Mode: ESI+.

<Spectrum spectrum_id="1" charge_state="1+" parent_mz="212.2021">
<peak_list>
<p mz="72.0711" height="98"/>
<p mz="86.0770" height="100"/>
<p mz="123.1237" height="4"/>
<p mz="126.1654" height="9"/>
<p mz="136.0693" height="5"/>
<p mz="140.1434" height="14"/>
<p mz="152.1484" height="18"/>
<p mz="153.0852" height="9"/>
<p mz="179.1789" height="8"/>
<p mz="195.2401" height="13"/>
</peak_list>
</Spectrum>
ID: Tentative composition C13H26NO+. A better scan would help confirm this. Much of the strong signal is not assigned to this ion. Retention time: 1948 s.

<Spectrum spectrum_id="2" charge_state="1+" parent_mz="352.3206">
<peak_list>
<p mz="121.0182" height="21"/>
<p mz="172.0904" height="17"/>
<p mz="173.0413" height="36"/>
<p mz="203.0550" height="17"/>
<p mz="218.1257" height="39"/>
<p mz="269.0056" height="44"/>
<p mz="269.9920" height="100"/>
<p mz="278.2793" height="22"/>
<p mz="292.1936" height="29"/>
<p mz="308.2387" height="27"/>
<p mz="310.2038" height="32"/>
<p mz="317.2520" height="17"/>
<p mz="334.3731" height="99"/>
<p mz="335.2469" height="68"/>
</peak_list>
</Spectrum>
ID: Tentative composition C20H43NNaO2+. This ion alone may not settle the call. Much of the strong signal is not assigned to this ion. Retention time: 1962 s.

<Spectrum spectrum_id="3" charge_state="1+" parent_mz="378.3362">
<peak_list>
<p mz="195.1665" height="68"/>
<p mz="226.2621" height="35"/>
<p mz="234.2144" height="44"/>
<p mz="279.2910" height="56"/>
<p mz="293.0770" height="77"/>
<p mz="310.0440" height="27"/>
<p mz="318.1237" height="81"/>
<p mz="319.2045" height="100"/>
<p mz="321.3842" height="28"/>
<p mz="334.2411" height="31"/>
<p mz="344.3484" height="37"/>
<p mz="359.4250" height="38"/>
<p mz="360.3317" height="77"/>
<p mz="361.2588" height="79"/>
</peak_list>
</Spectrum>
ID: Composition C22H45NNaO2+; not identified further. This ion alone may not settle the call. Much of the strong signal is not assigned to this ion. Retention time: 1938 s.

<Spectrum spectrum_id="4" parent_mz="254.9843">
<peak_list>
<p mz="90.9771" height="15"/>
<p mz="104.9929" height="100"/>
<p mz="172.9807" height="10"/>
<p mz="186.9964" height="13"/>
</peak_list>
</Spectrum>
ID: Probably not a sample metabolite as such: salt cluster ion, C5H7O6Na4+. Retention time: 1946 s.

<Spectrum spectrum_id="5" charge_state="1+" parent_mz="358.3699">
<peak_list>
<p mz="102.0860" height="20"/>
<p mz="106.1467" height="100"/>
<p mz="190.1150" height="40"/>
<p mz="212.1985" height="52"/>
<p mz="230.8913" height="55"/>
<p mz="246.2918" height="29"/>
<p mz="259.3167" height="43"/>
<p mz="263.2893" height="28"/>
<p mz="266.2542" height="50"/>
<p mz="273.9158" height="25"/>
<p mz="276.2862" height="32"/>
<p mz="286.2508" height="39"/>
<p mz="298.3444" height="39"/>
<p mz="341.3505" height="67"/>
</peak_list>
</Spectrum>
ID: Tentative composition C22H48NO2+. Much of the strong signal is not assigned to this ion. Retention time: 1894 s.

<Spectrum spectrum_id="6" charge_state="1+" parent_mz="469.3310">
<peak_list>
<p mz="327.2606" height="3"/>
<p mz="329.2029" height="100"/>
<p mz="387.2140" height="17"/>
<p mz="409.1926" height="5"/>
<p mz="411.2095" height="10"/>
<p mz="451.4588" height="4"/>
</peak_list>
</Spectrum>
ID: Tentative composition C28H46NaO4+. A better scan would help confirm this. Much of the strong signal is not assigned to this ion. Retention time: 1871 s.

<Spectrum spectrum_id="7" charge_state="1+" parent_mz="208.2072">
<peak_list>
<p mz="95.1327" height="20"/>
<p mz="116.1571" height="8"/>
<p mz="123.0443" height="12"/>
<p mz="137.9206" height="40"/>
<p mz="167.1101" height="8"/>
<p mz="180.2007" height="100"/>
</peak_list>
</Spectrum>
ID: Tentative composition C14H26N+. Much of the strong signal is not assigned to this ion. Retention time: 1953 s.

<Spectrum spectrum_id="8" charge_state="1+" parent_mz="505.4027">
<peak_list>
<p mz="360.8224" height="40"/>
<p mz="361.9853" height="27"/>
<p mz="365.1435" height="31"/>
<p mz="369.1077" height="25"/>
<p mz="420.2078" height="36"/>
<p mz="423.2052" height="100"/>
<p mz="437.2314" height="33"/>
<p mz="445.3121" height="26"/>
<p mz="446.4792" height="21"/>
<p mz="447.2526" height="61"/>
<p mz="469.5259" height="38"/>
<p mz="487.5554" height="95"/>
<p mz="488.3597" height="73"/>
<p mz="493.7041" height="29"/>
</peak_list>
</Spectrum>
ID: Tentative composition C30H53N2O4+. A better scan would help confirm this. Much of the strong signal is not assigned to this ion. Retention time: 1951 s.

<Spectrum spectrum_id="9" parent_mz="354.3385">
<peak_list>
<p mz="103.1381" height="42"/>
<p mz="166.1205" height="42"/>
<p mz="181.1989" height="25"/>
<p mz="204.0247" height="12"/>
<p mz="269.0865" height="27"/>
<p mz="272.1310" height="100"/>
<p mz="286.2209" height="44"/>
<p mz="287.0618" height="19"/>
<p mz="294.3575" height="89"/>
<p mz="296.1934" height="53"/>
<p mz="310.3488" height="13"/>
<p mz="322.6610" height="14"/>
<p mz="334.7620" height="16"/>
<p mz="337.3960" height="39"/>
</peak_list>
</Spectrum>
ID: Tentative composition C22H44NO2+. Much of the strong signal is not assigned to this ion. Retention time: 1907 s.

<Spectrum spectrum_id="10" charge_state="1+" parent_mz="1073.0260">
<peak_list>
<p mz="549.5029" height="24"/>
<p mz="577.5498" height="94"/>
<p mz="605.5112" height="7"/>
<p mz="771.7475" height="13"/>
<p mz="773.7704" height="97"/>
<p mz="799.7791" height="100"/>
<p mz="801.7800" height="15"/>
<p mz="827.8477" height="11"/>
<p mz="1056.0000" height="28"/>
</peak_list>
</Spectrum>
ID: Composition C69H134NO6+; not identified further. A better scan would help confirm this. Retention time: 1892 s.

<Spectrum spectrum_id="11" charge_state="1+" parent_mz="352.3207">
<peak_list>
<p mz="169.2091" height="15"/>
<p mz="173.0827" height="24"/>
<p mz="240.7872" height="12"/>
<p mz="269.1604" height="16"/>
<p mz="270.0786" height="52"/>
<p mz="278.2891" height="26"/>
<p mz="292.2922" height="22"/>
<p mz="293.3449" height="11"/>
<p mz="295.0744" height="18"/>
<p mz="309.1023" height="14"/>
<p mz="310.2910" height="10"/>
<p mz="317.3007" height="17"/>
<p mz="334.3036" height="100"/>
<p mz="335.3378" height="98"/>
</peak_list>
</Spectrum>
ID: Tentative composition C20H43NNaO2+. This ion alone may not settle the call. Much of the strong signal is not assigned to this ion. Retention time: 1923 s.

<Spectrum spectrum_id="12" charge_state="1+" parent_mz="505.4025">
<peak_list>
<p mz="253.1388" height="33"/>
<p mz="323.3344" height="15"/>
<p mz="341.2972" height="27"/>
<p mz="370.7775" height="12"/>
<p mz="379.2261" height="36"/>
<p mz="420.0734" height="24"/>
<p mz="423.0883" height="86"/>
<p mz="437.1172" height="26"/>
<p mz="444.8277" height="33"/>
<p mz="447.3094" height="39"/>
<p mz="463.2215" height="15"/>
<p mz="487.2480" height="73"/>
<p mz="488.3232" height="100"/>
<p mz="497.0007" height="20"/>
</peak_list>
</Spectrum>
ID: Tentative composition C30H53N2O4+. A better scan would help confirm this. Much of the strong signal is not assigned to this ion. Retention time: 1868 s.

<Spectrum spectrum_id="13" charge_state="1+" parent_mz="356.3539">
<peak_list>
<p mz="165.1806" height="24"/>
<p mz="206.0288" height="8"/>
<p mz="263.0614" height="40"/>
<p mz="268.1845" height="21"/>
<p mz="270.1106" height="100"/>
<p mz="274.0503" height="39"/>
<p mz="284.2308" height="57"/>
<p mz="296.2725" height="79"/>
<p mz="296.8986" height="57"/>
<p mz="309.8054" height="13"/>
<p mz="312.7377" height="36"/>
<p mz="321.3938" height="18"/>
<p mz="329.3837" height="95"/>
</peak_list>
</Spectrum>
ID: Composition C22H46NO2+; not identified further. Much of the strong signal is not assigned to this ion. Retention time: 1872 s.

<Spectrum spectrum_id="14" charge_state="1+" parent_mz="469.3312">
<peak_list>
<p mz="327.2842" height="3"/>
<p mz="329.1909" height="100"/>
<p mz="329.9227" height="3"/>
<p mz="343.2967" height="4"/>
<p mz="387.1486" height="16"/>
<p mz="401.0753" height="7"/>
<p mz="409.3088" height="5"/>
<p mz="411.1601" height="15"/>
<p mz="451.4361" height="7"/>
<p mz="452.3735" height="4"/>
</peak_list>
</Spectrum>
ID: Tentative composition C28H46NaO4+. A better scan would help confirm this. Much of the strong signal is not assigned to this ion. Retention time: 1918 s.

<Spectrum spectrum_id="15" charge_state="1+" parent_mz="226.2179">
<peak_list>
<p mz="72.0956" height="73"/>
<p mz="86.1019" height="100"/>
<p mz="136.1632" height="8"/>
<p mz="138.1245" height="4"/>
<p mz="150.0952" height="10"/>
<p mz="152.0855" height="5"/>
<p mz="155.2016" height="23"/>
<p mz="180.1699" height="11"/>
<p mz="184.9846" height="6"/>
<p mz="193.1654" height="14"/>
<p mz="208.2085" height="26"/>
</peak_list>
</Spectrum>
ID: Tentative composition C14H28NO+. A better scan would help confirm this. Much of the strong signal is not assigned to this ion. Retention time: 1925 s.

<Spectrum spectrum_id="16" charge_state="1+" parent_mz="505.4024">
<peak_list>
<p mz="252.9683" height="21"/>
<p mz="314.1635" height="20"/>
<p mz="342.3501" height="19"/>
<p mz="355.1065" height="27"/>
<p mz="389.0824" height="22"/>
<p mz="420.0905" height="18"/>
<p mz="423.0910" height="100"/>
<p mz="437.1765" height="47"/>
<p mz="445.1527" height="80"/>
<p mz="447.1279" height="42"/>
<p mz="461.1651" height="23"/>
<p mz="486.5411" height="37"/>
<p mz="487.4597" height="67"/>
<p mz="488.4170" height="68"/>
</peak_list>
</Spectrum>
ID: Tentative composition C30H53N2O4+. A better scan would help confirm this. Much of the strong signal is not assigned to this ion. Retention time: 1916 s.

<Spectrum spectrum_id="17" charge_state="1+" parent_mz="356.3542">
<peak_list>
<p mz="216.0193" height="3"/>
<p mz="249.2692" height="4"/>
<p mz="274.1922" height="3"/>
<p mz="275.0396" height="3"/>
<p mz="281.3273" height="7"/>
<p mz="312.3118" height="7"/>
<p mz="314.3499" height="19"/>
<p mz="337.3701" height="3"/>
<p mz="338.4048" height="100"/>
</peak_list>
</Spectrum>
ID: Composition C22H46NO2+; not identified further. Much of the strong signal is not assigned to this ion. Retention time: 1930 s.

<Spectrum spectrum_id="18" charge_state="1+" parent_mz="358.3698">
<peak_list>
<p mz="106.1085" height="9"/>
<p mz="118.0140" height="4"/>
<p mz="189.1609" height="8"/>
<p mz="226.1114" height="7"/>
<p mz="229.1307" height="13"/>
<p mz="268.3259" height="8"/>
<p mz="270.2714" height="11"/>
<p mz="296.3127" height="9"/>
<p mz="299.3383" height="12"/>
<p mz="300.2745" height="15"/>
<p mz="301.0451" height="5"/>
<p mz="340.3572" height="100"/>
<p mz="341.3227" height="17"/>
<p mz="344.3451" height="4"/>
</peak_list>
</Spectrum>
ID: Tentative composition C22H48NO2+. Retention time: 1962 s.

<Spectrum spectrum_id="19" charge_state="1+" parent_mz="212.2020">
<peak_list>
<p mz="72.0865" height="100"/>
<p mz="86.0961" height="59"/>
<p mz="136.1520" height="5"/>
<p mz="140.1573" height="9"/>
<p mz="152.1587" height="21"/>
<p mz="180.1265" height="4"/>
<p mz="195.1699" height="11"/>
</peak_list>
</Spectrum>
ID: Tentative composition C13H26NO+. A better scan would help confirm this. Much of the strong signal is not assigned to this ion. Retention time: 1900 s.

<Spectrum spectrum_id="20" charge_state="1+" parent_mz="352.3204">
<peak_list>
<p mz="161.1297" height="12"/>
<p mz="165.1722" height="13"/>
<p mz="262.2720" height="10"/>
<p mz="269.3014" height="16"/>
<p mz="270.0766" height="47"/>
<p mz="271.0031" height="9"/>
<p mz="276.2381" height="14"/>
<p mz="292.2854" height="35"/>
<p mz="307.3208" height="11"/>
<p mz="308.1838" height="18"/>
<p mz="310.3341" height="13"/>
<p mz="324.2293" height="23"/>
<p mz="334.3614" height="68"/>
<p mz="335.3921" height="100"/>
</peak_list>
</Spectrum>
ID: Tentative composition C20H43NNaO2+. This ion alone may not settle the call. Much of the strong signal is not assigned to this ion. Retention time: 1875 s.

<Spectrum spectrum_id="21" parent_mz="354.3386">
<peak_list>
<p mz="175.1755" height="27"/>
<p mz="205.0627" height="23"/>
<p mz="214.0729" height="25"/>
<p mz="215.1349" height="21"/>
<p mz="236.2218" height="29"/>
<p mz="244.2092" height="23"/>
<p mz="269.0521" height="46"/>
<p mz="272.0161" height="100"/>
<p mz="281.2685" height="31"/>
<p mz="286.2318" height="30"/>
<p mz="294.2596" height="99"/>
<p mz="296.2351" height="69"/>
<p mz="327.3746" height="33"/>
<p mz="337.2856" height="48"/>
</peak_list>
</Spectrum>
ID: Tentative composition C22H44NO2+. Much of the strong signal is not assigned to this ion. Retention time: 1936 s.

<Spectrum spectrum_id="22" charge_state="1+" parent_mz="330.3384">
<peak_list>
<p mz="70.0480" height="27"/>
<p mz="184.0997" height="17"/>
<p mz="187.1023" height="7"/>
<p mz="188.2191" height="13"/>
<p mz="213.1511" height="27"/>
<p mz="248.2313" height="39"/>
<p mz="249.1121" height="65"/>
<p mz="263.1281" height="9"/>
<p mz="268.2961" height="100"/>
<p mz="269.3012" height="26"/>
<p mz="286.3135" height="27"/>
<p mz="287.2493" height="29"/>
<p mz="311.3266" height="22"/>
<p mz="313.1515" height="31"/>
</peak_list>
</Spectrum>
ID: Composition C20H44NO2+; not identified further. Much of the strong signal is not assigned to this ion. Retention time: 1892 s.

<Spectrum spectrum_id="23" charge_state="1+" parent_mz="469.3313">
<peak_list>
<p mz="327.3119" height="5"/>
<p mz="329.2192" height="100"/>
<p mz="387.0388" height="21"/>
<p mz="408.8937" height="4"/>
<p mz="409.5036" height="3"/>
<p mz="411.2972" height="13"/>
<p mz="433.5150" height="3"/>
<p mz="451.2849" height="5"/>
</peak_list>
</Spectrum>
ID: Tentative composition C28H46NaO4+. A better scan would help confirm this. Much of the strong signal is not assigned to this ion. Retention time: 1947 s.

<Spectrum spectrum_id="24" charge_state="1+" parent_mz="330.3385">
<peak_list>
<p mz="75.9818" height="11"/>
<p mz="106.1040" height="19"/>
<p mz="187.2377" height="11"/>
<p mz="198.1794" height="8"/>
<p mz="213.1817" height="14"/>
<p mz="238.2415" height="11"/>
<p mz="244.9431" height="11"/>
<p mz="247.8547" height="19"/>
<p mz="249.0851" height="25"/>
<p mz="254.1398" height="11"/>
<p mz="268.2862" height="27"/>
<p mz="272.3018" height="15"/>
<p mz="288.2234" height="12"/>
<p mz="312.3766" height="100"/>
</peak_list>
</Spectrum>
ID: Tentative composition C20H44NO2+. Much of the strong signal is not assigned to this ion. Retention time: 1853 s.

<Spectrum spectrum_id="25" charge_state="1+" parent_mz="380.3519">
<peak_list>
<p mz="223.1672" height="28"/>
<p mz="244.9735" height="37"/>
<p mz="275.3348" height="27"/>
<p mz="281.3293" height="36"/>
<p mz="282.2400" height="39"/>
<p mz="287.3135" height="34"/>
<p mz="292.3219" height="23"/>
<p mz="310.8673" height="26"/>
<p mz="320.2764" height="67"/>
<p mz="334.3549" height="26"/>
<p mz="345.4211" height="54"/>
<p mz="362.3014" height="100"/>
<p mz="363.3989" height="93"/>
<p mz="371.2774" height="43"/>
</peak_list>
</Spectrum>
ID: Tentative composition C22H47NNaO2+. This ion alone may not settle the call. Retention time: 1904 s.

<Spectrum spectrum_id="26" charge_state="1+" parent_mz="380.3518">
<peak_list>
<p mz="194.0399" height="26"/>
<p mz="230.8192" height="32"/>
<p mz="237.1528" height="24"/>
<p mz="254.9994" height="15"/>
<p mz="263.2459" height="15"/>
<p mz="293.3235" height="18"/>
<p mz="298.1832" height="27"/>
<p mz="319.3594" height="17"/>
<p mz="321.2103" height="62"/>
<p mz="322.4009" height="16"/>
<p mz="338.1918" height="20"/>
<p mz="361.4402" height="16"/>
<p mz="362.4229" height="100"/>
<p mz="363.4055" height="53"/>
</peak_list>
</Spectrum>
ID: Tentative composition C22H47NNaO2+. This ion alone may not settle the call. Much of the strong signal is not assigned to this ion. Retention time: 1875 s.

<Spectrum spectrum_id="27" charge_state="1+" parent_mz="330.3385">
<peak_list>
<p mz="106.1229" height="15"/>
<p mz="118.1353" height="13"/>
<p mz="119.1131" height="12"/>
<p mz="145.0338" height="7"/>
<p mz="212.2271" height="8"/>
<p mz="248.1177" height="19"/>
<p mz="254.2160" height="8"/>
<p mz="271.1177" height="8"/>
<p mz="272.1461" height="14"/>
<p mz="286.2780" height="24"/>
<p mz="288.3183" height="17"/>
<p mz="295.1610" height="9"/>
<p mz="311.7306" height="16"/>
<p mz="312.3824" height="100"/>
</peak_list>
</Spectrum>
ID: Tentative composition C20H44NO2+. Much of the strong signal is not assigned to this ion. Retention time: 1950 s.

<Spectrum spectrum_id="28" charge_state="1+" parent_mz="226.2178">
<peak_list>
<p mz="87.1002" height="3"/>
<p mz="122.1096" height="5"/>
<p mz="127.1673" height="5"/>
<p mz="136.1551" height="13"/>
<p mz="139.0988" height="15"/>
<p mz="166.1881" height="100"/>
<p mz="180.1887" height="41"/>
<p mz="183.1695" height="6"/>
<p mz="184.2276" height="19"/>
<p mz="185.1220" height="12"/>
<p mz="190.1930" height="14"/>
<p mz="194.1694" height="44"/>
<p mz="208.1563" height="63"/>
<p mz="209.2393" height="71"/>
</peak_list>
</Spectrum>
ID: Tentative composition C14H28NO+. A better scan would help confirm this. Much of the strong signal is not assigned to this ion. Retention time: 1886 s.

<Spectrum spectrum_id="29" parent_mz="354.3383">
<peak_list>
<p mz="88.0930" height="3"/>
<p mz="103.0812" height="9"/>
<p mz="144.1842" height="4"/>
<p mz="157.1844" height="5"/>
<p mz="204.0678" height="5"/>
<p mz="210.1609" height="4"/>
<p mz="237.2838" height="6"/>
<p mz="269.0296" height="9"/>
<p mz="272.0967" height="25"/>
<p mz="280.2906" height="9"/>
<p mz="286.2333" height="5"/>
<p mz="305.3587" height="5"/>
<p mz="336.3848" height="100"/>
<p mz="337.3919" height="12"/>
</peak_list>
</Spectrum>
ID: Tentative composition C22H44NO2+. Much of the strong signal is not assigned to this ion. Retention time: 1873 s.

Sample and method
Organism or sample type: Homo sapiens
MS platform: LTQ Orbitrap Velos
Strain: HEK293T
Time: 48 h
Material: cells
Treatment: viral protein S plasmid
Dataset: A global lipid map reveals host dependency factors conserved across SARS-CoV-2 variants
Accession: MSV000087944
